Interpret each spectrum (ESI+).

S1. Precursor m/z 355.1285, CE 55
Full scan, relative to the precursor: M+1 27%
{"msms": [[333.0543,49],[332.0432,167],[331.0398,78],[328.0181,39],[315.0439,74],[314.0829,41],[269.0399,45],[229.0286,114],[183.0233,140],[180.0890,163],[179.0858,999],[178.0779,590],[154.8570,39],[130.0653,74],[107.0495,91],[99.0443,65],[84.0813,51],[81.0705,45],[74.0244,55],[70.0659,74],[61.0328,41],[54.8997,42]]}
Small ions: 130.0653 C9H8N+, 107.0495 C7H7O+, 99.0443 C5H7O2+, 84.0813 C5H10N+, 74.0244 C2H4NO2+. Formula candidates: C19H19N2O5+, score 0.29. It comes off at 6.8 min.

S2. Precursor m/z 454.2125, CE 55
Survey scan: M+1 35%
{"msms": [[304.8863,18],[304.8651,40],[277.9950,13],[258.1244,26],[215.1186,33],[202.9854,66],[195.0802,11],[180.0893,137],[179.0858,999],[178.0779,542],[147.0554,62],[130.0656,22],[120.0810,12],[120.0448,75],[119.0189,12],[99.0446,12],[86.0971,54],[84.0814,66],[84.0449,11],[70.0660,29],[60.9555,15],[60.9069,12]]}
Formula candidates: C28H28N3O3+, score 0.55. The first would be C28H27N3O3 as [M+H]+. If C28H28N3O3+: peaks explained: 179.0858 C14H11+, 147.0554 C8H7N2O+, 120.0448 C7H6NO+, 86.0971 C5H12N+, 84.0814 C5H10N+. It comes off at 6.8 min.

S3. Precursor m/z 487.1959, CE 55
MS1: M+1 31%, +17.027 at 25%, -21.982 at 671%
{"msms": [[400.3957,34],[360.9434,35],[324.0948,40],[304.8661,69],[299.9145,34],[293.2090,34],[263.0472,41],[180.0891,145],[179.0861,999,"C14H11+"],[178.0780,758,"C14H10+•"],[170.0603,85,"C11H8NO+"],[130.0655,49,"C9H8N+"],[120.0811,41,"C8H10N+"],[86.0970,34],[84.0813,59,"C5H10N+"],[75.0356,32],[72.0814,49,"C4H10N+"],[70.0659,208,"C4H8N+"],[59.9548,29],[58.0659,33],[53.9414,32]]}
Best ion formula, uncertain: C25H28N4NaO5+. Another ion of the same compound would help confirm this. It comes off at 6.8 min.

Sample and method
Sample origin: Bacteroides thetaiotaomicron
MS platform: Thermo Q-Exactive HF
Preparation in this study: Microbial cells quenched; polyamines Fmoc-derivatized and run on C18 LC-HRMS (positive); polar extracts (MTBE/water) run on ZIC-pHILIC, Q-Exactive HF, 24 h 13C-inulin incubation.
Treatment: 13C-labelled inulin tracer
Material: microbial cells
Time: 24 h
Method: Fmoc-derivatization-LC-HRMS
Strain: ATCC 29148
Project: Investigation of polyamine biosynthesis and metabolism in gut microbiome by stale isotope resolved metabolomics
